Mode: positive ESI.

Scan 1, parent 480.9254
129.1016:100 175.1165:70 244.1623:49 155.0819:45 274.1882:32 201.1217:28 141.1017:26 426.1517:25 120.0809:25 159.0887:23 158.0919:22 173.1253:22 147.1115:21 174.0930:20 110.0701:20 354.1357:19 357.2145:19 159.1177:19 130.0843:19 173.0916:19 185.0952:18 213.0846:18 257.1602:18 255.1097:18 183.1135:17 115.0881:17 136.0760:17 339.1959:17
Low-mass fragments fit 147.1115 C6H15N2O2+. Retention 3.2 min.

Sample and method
Species: Mus musculus
MS platform: maXis
Preparation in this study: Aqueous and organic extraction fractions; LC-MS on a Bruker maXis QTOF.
Study design: Control mouse dataset with aqueous (A) and organic (B) extraction fractions of numbered samples, plus chow, stool, control and QC samples. Runs are triplicate injections of each sample.
Sample: extract: aqueous
Data set: Mouse dataset
Accession: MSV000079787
